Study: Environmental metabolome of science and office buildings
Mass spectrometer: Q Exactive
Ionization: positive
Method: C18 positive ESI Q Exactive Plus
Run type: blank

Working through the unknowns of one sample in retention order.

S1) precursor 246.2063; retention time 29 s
- '246.206','100.0' [precursor]
- '223.039','15.9'
- '222.975','3.6'
- '206.032','1.2'
- '205.029','20.7'
- '200.128','1.9'
- '192.964','2.2'
- '182.154','1.4' [C11H20NO+ (loss of C2H8O2)]
- '182.081','2.4'
- '179.049','4.2'
- '177.033','3.3'
- '176.972','1.2'
- '167.070','1.2'
- '166.029','2.0'
- '161.039','6.4'
- '159.023','1.6'
- '146.117','24.1' [C7H16NO2+]
- '130.086','2.4' [C6H12NO2+]
- '130.050','1.2'
- '124.087','3.4'
- '123.117','2.5' [C9H15+]
- '123.080','1.2' [C8H11O+]
- '118.086','1.6' [C5H12NO2+]
- '111.080','1.3' [C7H11O+]
- '106.086','14.1' [C4H12NO2+]
- '102.091','14.6' [C5H12NO+]
- '99.044','4.5' [C5H7O2+]
- '87.044','1.1' [C4H7O2+]
- '86.096','1.4' [C5H12N+]
- '85.065','2.3' [C5H9O+]
- '84.081','3.2' [C5H10N+]
- '81.070','1.4' [C6H9+]
- '73.028','3.6' [C3H5O2+]
- '72.081','1.2' [C4H10N+]
- '70.065','1.6' [C4H8N+]
- '62.060','3.2' [C2H8NO+]
ID: Ion C13H28NO3+, likely [M+H]+ of C13H27NO3; structure open. (p = 0.79).
Candidates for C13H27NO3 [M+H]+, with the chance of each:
- CC(O)C1C(O)CC(C)(C)N(CCO)C1(C)C 6%
- CC1(C)CC(OCCO)CC(C)(C)N1CCO 4%
- other 90%

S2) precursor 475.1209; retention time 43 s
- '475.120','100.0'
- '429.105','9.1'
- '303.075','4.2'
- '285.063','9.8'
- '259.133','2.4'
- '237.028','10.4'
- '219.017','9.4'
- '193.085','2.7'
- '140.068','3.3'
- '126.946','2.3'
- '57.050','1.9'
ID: The ion is C21H24NaO11+. Another ion of the same compound would help confirm this.

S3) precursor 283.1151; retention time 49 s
- '283.115','100.0' [precursor]
- '265.143','4.4'
- '265.104','3.3' [C12H18NaO5+ (loss of H2O)]
- '247.133','1.9'
- '243.032','8.9'
- '242.994','2.3'
- '242.010','6.9'
- '239.149','7.5'
- '225.073','1.9' [C9H14NaO5+ (loss of C3H6O)]
- '223.133','2.0'
- '218.995','2.3'
- '217.051','5.2'
- '205.122','1.9'
- '196.133','3.6'
- '183.101','1.9' [C10H15O3+]
- '177.112','1.5' [C8H17O4+]
- '175.054','2.2'
- '165.089','3.6' [C8H14NaO2+]
- '139.039','2.6' [C7H7O3+]
- '133.086','11.1' [C6H13O3+]
- '125.096','7.8'
- '123.080','1.8' [C8H11O+]
- '121.028','8.2' [C7H5O2+]
- '113.964','1.9'
- '109.065','2.2' [C7H9O+]
- '107.085','2.8' [C8H11+]
- '99.044','4.5' [C5H7O2+]
- '95.085','2.1' [C7H11+]
- '95.049','2.6' [C6H7O+]
- '90.948','1.2'
- '89.060','20.7' [C4H9O2+]
- '87.044','3.4' [C4H7O2+]
- '81.070','2.0' [C6H9+]
- '73.028','1.8' [C3H5O2+]
- '57.070','2.1' [C4H9+]
- '55.055','1.2' [C4H7+]
ID: Ion formula probably C12H20NaO6+. (p = 0.81)

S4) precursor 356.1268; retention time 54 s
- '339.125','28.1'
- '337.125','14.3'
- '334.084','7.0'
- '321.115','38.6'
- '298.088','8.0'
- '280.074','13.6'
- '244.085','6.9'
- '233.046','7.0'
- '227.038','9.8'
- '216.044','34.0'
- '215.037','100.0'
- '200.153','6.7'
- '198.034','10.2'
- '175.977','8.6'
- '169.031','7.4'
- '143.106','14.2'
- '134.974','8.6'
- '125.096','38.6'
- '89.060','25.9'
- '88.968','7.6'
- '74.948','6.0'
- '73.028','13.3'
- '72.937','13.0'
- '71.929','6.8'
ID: Probably not a sample metabolite as such: iron adduct ion, FeC16H28O5+. (p = 0.53)

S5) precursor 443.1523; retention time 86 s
- '443.152','100.0' [precursor]
- '300.926','2.4'
- '273.039','2.0'
- '259.079','8.0' [C9H16NaO7+]
- '249.073','2.6' [C11H14NaO5+]
- '206.055','19.5' [C9H11NaO4+•]
- '201.036','3.0' [C6H10NaO6+]
- '185.042','4.0' [C6H10NaO5+]
- '144.813','2.2'
- '140.068','8.3'
- '113.020','2.5' [C3H6NaO3+]
- '112.012','2.2'
- '87.044','2.1' [C4H7O2+]
- '83.010','2.5' [C2H4NaO2+]
ID: Ion C18H28NaO11+, likely [M+Na]+ of C18H28O11; structure open. This scan alone may not settle the call. (p = 0.85)

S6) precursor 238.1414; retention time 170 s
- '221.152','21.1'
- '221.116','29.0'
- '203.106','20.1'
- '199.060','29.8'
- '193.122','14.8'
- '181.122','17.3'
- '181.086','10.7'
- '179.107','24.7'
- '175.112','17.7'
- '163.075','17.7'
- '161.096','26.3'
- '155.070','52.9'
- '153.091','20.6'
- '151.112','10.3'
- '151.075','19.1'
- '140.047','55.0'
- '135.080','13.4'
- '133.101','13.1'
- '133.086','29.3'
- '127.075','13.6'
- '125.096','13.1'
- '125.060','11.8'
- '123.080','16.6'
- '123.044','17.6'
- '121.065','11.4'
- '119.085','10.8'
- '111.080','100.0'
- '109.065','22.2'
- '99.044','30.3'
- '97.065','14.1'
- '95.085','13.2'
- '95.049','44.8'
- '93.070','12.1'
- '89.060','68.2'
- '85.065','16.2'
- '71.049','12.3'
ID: Fragments with one fitting formula: 133.086 C6H13O3+, 127.075 C7H11O2+, 111.080 C7H11O+, 99.044 C5H7O2+, 97.065 C6H9O+, 95.085 C7H11+, 89.060 C4H9O2+, 85.065 C5H9O+, 71.049 C4H7O+. Possible markers: 133.086 (polyethylene glycol unit), 89.060 (polyethylene glycol unit). No formula scored well. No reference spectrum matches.

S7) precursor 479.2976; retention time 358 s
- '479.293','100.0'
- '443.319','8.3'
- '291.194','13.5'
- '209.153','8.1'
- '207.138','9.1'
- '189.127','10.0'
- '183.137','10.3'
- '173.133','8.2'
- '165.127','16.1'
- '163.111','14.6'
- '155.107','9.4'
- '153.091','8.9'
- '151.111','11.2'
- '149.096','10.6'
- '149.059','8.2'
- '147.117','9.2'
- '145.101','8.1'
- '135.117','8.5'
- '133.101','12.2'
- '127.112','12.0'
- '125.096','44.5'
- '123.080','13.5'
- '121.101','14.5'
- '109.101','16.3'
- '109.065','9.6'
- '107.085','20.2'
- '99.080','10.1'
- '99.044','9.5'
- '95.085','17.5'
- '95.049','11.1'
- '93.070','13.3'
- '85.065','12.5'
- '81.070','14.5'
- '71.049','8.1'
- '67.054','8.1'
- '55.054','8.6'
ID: Fragments with one fitting formula: 165.127 C11H17O+, 163.111 C11H15O+, 155.107 C9H15O2+, 151.111 C10H15O+, 149.096 C10H13O+, 147.117 C11H15+, 145.101 C11H13+, 135.117 C10H15+, 133.101 C10H13+, 127.112 C8H15O+, 123.080 C8H11O+, 121.101 C9H13+, 109.101 C8H13+, 109.065 C7H9O+, 107.085 C8H11+, 99.080 C6H11O+, 99.044 C5H7O2+, 95.085 C7H11+, 95.049 C6H7O+, 93.070 C7H9+, 85.065 C5H9O+, 81.070 C6H9+, 71.049 C4H7O+, 67.054 C5H7+, 55.054 C4H7+. Tentative formulas, best first: C25H44NaO7+ (score 0.27, explains 100%). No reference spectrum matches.

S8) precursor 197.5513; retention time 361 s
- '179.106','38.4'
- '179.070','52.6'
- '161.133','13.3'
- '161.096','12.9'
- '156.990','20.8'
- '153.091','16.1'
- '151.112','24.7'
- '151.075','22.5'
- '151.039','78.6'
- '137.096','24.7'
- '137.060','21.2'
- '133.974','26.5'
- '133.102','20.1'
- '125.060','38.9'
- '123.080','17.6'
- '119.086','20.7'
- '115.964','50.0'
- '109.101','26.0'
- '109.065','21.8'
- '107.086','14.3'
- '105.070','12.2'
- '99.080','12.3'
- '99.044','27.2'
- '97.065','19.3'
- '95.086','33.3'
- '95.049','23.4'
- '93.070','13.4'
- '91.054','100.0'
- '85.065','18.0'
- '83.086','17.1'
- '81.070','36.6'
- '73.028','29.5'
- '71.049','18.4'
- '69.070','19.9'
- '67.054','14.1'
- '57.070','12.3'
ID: No formula scored well. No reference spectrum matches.

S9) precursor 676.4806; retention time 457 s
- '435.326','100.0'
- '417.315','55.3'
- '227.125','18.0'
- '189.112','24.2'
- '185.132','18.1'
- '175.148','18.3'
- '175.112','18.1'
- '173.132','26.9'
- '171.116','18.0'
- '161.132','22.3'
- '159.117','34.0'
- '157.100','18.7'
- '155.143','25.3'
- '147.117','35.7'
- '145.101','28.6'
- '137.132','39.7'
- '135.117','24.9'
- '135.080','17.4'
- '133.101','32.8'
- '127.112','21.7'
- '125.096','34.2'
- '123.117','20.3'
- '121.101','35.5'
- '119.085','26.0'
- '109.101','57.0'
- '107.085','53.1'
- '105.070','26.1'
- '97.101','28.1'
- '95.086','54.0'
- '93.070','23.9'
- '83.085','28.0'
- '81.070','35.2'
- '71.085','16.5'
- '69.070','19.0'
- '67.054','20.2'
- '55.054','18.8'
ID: Fragments with one fitting formula: 173.132 C13H17+, 171.116 C13H15+, 161.132 C12H17+, 159.117 C12H15+, 155.143 C10H19O+, 147.117 C11H15+, 145.101 C11H13+, 137.132 C10H17+, 135.117 C10H15+, 135.080 C9H11O+, 133.101 C10H13+, 127.112 C8H15O+, 123.117 C9H15+, 121.101 C9H13+, 119.085 C9H11+, 109.101 C8H13+, 107.085 C8H11+, 105.070 C8H9+, 97.101 C7H13+, 95.086 C7H11+, 93.070 C7H9+, 83.085 C6H11+, 81.070 C6H9+, 71.085 C5H11+, 69.070 C5H9+, 67.054 C5H7+, 55.054 C4H7+. No formula scored well. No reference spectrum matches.

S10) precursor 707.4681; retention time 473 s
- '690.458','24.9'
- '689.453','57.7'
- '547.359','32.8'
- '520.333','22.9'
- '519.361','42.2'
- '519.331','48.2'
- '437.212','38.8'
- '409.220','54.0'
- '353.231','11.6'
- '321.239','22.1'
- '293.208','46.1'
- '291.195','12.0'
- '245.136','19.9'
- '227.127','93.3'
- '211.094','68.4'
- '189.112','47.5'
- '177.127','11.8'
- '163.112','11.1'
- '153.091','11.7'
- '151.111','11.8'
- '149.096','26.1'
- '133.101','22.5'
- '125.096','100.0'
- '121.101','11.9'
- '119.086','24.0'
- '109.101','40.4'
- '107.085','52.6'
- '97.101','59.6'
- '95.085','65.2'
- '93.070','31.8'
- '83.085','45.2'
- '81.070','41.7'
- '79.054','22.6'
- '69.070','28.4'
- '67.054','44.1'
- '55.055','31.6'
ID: Fragments with one fitting formula: 151.111 C10H15O+, 149.096 C10H13O+, 133.101 C10H13+, 121.101 C9H13+, 119.086 C9H11+, 109.101 C8H13+, 107.085 C8H11+, 97.101 C7H13+, 95.085 C7H11+, 93.070 C7H9+, 83.085 C6H11+, 81.070 C6H9+, 79.054 C6H7+, 69.070 C5H9+, 67.054 C5H7+, 55.055 C4H7+. No formula scored well. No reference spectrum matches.

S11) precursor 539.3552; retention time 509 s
- '466.320','16.6'
- '465.318','100.0' [C25H46NaO6+ (loss of C3H6O2)]
- '313.274','5.6' [C19H37O3+]
- '284.267','2.7'
- '283.263','9.6' [C18H35O2+]
- '283.154','5.1' [C15H23O5+]
- '245.139','11.9' [C12H21O5+]
- '227.128','17.3' [C12H19O4+]
- '209.118','5.9' [C12H17O3+]
- '191.107','10.9' [C12H15O2+]
- '181.122','13.1' [C11H17O2+]
- '163.111','15.1' [C11H15O+]
- '153.128','6.7' [C10H17O+]
- '149.096','2.9'
- '145.101','5.9' [C11H13+]
- '135.117','6.2' [C10H15+]
- '123.117','4.9' [C9H15+]
- '121.101','12.9' [C9H13+]
- '111.081','5.3' [C7H11O+]
- '111.043','9.0' [C6H7O2+]
- '109.101','10.9' [C8H13+]
- '107.086','5.3' [C8H11+]
- '105.070','2.8'
- '99.044','2.7'
- '97.101','5.5' [C7H13+]
- '95.085','14.3' [C7H11+]
- '93.070','5.6' [C7H9+]
- '89.060','6.9'
- '85.101','5.1' [C6H13+]
- '83.085','10.2' [C6H11+]
- '83.049','2.7'
- '81.070','16.7' [C6H9+]
- '71.085','14.9' [C5H11+]
- '69.070','7.9' [C5H9+]
- '67.054','7.4' [C5H7+]
- '57.070','10.4' [C4H9+]
ID: Ion formula probably C28H52NaO8+. Another ion of the same compound would help confirm this. (p = 0.77)

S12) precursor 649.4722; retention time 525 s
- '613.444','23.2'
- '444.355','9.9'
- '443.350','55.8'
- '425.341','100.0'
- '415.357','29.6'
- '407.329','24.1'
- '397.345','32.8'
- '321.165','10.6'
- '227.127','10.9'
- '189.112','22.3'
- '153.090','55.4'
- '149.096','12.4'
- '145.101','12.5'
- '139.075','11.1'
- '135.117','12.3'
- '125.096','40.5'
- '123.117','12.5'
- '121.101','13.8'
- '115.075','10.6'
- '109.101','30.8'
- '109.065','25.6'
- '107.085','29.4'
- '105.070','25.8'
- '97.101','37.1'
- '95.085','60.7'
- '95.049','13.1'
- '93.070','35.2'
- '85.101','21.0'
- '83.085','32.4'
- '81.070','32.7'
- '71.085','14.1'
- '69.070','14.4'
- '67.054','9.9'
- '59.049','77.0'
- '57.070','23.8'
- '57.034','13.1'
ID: Fragments with one fitting formula: 149.096 C10H13O+, 145.101 C11H13+, 135.117 C10H15+, 123.117 C9H15+, 121.101 C9H13+, 115.075 C6H11O2+, 109.101 C8H13+, 109.065 C7H9O+, 107.085 C8H11+, 105.070 C8H9+, 97.101 C7H13+, 95.085 C7H11+, 95.049 C6H7O+, 93.070 C7H9+, 85.101 C6H13+, 83.085 C6H11+, 81.070 C6H9+, 71.085 C5H11+, 69.070 C5H9+, 67.054 C5H7+, 59.049 C3H7O+, 57.070 C4H9+, 57.034 C3H5O+. No formula scored well. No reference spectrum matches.

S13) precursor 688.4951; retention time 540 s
- '654.463','5.1'
- '653.460','29.0' [C37H65O9+ (loss of H2O + NH3)]
- '652.448','5.4'
- '484.370','13.7'
- '483.367','51.5' [C28H51O6+]
- '482.355','4.5'
- '415.232','17.8' [C21H35O8+]
- '414.219','8.3'
- '413.215','5.8'
- '397.221','36.7'
- '313.272','4.9' [C19H37O3+]
- '245.137','5.7' [C12H21O5+]
- '228.131','13.6'
- '227.127','100.0' [C12H19O4+]
- '190.116','6.1'
- '189.112','61.4' [C9H17O4+]
- '171.101','10.4' [C9H15O3+]
- '153.091','11.7' [C9H13O2+]
- '143.107','4.7' [C8H15O2+]
- '135.080','6.8' [C9H11O+]
- '125.096','51.3'
- '124.084','5.1'
- '123.080','15.9' [C8H11O+]
- '109.101','12.2' [C8H13+]
- '107.085','10.2' [C8H11+]
- '97.101','31.6' [C7H13+]
- '95.085','16.2' [C7H11+]
- '85.101','8.2' [C6H13+]
- '83.085','16.5' [C6H11+]
- '81.070','14.3' [C6H9+]
- '71.085','10.9' [C5H11+]
- '69.070','4.7' [C5H9+]
- '67.054','10.7' [C5H7+]
- '59.049','4.8' [C3H7O+]
- '57.070','9.1' [C4H9+]
- '55.054','7.4' [C4H7+]
ID: Ion formula probably C37H70NO10+.

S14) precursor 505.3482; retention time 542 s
- '505.347','100.0' [precursor]
- '465.334','1.2'
- '312.298','7.9'
- '311.294','90.6' [C20H39O2+]
- '291.266','1.2'
- '275.122','1.0'
- '249.108','1.4'
- '246.886','1.0'
- '217.194','1.5'
- '149.056','1.0'
- '145.100','1.1'
- '133.086','1.6'
- '121.100','1.4'
- '109.101','1.4'
- '95.085','3.8' [C7H11+]
- '89.059','1.8'
- '83.086','1.1'
- '81.070','1.1'
- '71.086','1.2'
- '70.035','5.5'
- '69.070','1.1'
- '57.070','2.3'
ID: Ion formula probably C28H50NaO6+. (p = 0.78)

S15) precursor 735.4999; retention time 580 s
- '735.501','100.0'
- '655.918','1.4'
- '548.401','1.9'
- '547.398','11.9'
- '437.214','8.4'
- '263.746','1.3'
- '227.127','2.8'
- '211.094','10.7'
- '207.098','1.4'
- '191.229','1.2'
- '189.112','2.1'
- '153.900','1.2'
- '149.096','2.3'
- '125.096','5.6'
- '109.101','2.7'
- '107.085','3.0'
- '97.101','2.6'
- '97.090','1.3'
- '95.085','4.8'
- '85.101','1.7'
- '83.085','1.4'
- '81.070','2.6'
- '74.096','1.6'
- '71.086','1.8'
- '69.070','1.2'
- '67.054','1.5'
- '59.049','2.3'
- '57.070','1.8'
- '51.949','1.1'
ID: Fragments with one fitting formula: 149.096 C10H13O+, 109.101 C8H13+, 107.085 C8H11+, 97.101 C7H13+, 95.085 C7H11+, 85.101 C6H13+, 83.085 C6H11+, 81.070 C6H9+, 74.096 C4H12N+, 71.086 C5H11+, 69.070 C5H9+, 67.054 C5H7+, 59.049 C3H7O+, 57.070 C4H9+. No formula scored well. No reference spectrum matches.

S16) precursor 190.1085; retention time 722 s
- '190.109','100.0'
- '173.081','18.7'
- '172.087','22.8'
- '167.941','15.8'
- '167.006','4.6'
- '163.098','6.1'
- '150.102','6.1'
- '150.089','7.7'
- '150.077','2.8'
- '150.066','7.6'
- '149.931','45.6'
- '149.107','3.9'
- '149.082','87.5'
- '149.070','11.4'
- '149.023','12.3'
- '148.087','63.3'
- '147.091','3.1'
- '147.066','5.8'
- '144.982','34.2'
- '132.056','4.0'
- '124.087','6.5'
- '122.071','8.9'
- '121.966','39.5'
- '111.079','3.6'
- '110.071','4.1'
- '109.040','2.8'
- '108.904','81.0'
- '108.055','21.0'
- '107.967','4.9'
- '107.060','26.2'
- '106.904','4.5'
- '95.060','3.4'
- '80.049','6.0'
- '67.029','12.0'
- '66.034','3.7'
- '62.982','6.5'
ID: The ion is C9H12N5+. This scan alone may not settle the call.
